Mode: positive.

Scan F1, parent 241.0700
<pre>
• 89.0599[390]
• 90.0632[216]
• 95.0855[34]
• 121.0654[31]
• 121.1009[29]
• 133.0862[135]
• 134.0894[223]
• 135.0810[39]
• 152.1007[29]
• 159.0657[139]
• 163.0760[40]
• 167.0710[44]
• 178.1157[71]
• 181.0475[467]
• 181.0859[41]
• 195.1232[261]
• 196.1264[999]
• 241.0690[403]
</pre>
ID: Low-mass fragments fit 159.0657 C7H11O4+, 89.0599 C4H9O2+. Commonly read as 89.0599 (polyethylene glycol unit), though other structures fit. No formula scored well. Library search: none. It comes off at 1.6 min.

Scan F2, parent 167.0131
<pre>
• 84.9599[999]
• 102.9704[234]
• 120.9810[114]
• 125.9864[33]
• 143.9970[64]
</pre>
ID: Likely inorganic or metal-containing ion. It comes off at 1.8 min.

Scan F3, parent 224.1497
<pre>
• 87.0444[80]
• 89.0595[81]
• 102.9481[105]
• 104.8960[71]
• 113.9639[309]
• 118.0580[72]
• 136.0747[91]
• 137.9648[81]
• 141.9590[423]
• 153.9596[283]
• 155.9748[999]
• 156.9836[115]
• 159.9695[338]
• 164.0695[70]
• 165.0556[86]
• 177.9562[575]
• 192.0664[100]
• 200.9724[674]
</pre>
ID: Likely inorganic or metal-containing ion. It comes off at 2.0 min.

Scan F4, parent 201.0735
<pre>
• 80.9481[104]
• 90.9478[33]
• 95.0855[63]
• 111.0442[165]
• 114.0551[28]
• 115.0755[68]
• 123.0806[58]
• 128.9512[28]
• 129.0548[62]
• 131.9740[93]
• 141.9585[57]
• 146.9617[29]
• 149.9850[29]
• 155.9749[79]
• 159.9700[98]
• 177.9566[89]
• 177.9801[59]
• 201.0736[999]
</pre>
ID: Composition C7H14NaO5+; not identified further. Another ion of the same compound would help confirm this. It comes off at 2.0 min.

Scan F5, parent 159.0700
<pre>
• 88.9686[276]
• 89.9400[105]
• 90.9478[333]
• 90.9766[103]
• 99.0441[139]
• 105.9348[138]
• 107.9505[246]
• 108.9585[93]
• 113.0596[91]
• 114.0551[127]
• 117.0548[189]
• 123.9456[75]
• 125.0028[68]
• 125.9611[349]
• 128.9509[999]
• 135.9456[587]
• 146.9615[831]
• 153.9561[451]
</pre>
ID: Likely inorganic or metal-containing ion. A better scan would help confirm this. It comes off at 2.0 min.

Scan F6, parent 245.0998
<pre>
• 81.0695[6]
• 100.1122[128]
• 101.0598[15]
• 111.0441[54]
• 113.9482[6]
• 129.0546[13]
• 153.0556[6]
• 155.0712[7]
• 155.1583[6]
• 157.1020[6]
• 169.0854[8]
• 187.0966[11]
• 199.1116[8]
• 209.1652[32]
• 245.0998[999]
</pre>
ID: Best ion formula, uncertain: C9H18NaO6+. A better scan would help confirm this. It comes off at 2.1 min.

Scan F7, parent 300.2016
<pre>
• 87.0443[999] C4H7O2+
• 89.0600[21]
• 131.0705[231] C6H11O3+ (loss of C6H19NO4)
• 133.0861[21]
• 219.1232[397] C10H19O5+ (loss of C2H11NO2)
• 237.1336[163] C10H21O6+ (loss of C2H9NO)
• 282.1902[40]
</pre>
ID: Tentatively Hexaethylene glycol, OCCOCCOCCOCCOCCOCCO (C12H26O7, [M+NH4]+). It comes off at 2.1 min.
Candidates for C12H26O7 [M+NH4]+, with the chance of each: Hexaethylene glycol, OCCOCCOCCOCCOCCOCCO 0.61; something else 0.39

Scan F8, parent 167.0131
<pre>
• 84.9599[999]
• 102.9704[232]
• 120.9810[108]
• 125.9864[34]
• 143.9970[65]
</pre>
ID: Likely inorganic or metal-containing ion. It comes off at 2.1 min.

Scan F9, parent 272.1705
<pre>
• 87.0442[999] C4H7O2+ (loss of C6H19NO5)
• 131.0705[169] C6H11O3+ (loss of C4H15NO4)
• 219.1232[203] C10H19O5+ (loss of 2 H2O + NH3)
• 237.1335[49] C10H21O6+ (loss of H2O + NH3)
</pre>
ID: Ion C10H26NO7+, likely [M+NH4]+ of C10H22O7; structure open. It comes off at 2.2 min.

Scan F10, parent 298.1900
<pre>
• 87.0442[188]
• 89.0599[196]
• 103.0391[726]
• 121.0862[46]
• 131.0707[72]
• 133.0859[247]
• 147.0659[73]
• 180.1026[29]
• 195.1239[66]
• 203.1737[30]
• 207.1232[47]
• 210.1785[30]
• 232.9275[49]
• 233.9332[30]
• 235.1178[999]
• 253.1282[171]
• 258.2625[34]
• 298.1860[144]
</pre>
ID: Low-mass fragments fit 89.0599 C4H9O2+, 87.0442 C4H7O2+. Commonly read as 89.0599 (polyethylene glycol unit), though other structures fit. No formula scored well. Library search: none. It comes off at 2.2 min.

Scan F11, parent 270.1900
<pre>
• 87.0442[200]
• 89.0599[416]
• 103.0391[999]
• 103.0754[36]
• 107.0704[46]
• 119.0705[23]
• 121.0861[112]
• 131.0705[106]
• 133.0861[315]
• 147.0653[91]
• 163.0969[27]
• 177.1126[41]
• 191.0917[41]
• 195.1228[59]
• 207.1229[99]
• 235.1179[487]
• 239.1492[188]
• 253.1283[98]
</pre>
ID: Low-mass fragments fit 121.0861 C5H13O3+. No formula scored well. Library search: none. It comes off at 2.3 min.

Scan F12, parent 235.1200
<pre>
• 85.0284[26]
• 87.0443[633] C4H7O2+ (loss of C6H12O4)
• 89.0599[439] C4H9O2+ (loss of C6H10O4)
• 99.0442[27]
• 103.0391[999] C4H7O3+ (loss of C6H12O3)
• 103.0756[68] C5H11O2+ (loss of C5H8O4)
• 121.0861[100] C5H13O3+ (loss of C5H6O3)
• 131.0705[105] C6H11O3+ (loss of C4H8O3)
• 133.0861[148]
• 147.0654[44] C6H11O4+ (loss of C4H8O2)
• 163.0967[33]
• 235.1167[32] precursor
</pre>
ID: Ion C10H19O6+, likely [M+H]+ of C10H18O6; structure open. It comes off at 2.3 min.

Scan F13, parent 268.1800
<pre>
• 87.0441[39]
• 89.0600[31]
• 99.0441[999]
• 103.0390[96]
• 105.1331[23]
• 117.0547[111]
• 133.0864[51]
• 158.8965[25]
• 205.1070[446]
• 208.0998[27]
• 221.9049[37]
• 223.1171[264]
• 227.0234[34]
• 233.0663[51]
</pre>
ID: No formula scored well. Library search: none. It comes off at 2.4 min.

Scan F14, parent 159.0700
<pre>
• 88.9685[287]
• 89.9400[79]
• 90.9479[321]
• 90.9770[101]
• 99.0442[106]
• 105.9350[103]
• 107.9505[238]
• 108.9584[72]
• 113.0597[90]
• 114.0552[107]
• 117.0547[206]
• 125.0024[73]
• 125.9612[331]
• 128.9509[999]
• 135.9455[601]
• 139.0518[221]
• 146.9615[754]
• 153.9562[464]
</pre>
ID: Likely inorganic or metal-containing ion. A better scan would help confirm this. It comes off at 2.4 min.

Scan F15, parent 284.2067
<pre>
• 89.0599[619] C4H9O2+ (loss of C8H21NO4)
• 103.0391[24]
• 133.0861[566]
• 151.0966[57] C6H15O4+ (loss of C6H15NO2)
• 177.1124[100]
• 195.1230[43] C8H19O5+ (loss of C4H11NO)
• 239.1492[999] C10H23O6+ (loss of C2H7N)
</pre>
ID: Tentatively 3,6,9,12,15-Pentaoxaheptadecan-1-ol, CCOCCOCCOCCOCCOCCO (C12H26O6, [M+NH4]+). Likely class: Organooxygen compounds. It comes off at 2.4 min.
Candidates for C12H26O6 [M+NH4]+, with the chance of each: 3,6,9,12,15-Pentaoxaheptadecan-1-ol, CCOCCOCCOCCOCCOCCO 0.55; something else 0.45

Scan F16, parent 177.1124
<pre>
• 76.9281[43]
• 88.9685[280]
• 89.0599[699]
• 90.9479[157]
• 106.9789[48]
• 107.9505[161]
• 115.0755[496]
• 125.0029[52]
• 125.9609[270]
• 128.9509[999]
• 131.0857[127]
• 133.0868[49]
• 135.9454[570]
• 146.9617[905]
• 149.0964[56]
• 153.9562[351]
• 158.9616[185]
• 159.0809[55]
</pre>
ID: Composition C8H17O4+; not identified further. Some main peaks are unassigned, so the spectrum may be mixed. It comes off at 2.4 min.

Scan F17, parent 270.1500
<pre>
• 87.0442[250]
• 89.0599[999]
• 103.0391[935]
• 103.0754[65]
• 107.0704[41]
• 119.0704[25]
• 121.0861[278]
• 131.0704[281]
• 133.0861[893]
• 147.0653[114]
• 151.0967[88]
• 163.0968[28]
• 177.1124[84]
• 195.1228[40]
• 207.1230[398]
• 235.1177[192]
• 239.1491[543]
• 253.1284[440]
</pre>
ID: Low-mass fragments fit 151.0967 C6H15O4+, 121.0861 C5H13O3+, 103.0754 C5H11O2+, 89.0599 C4H9O2+, 87.0442 C4H7O2+. Commonly read as 89.0599 (polyethylene glycol unit), though other structures fit. No formula scored well. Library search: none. It comes off at 2.4 min.

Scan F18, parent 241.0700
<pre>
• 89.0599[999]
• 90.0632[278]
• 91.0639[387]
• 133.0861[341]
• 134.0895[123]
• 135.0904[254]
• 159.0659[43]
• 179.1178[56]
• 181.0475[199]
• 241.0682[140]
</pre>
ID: Low-mass fragments fit 89.0599 C4H9O2+. Commonly read as 89.0599 (polyethylene glycol unit), though other structures fit. No formula scored well. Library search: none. It comes off at 2.4 min.

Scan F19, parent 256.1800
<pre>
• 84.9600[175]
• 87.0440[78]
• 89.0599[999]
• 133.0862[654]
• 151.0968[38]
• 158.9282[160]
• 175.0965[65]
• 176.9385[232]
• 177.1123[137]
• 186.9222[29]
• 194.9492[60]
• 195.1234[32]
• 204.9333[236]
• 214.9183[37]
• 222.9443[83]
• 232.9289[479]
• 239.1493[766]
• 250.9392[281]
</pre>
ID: No formula scored well. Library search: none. It comes off at 2.5 min.

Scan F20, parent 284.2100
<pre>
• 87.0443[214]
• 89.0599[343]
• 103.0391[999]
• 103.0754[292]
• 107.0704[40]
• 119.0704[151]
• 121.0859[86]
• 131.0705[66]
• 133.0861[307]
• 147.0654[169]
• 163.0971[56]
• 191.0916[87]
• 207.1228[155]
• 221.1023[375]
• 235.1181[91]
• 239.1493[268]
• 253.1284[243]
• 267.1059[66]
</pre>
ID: No formula scored well. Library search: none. It comes off at 2.5 min.

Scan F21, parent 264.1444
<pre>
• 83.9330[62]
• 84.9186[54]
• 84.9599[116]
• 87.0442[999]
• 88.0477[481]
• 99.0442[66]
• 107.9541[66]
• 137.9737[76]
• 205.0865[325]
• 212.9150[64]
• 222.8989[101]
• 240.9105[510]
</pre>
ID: Composition C11H22NO6+; not identified further. A better scan would help confirm this. Some main peaks are unassigned, so the spectrum may be mixed. It comes off at 2.6 min.

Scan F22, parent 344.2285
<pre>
• 87.0443[999] C4H7O2+
• 89.0599[39]
• 131.0705[73] C6H11O3+
• 157.0863[49] C8H13O3+ (loss of C6H21NO5)
• 175.0967[483] C8H15O4+ (loss of C6H19NO4)
• 263.1491[175] C12H23O6+ (loss of C2H11NO2)
• 326.2182[48] C14H32NO7+ (loss of H2O)
• 344.2283[37] precursor
</pre>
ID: Tentatively heptaethylene glycol, OCCOCCOCCOCCOCCOCCOCCO (C14H30O8, [M+NH4]+). It comes off at 2.6 min.
Candidates for C14H30O8 [M+NH4]+, with the chance of each: heptaethylene glycol, OCCOCCOCCOCCOCCOCCOCCO 0.67; something else 0.33

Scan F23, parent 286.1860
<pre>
• 87.0442[999] C4H7O2+ (loss of C7H21NO5)
• 89.0598[28]
• 131.0705[179] C6H11O3+ (loss of C5H17NO4)
• 219.1231[234] C10H19O5+ (loss of CH9NO2)
• 237.1336[72] C10H21O6+ (loss of CH7NO)
</pre>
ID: Ion C11H28NO7+, likely [M+NH4]+ of C11H24O7; structure open. It comes off at 2.6 min.
Candidates for C11H24O7 [M+NH4]+, with the chance of each: COC(O)COCCOCCOCCOCCO 0.15; something else 0.85

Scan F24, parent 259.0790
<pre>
• 187.0579[812] C6H12NaO5+ (loss of C3H4O2)
• 259.0789[999] precursor
</pre>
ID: Best ion formula, uncertain: C9H16NaO7+. Another ion of the same compound would help confirm this. It comes off at 2.7 min.

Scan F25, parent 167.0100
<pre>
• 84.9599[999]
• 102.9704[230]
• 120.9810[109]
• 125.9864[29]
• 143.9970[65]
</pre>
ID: Reads as calcium adduct ion (CaC3H8N2O2Na+). It comes off at 2.7 min.

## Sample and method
Source given for the study: environmental samples
Instrument: Q Exactive
Sample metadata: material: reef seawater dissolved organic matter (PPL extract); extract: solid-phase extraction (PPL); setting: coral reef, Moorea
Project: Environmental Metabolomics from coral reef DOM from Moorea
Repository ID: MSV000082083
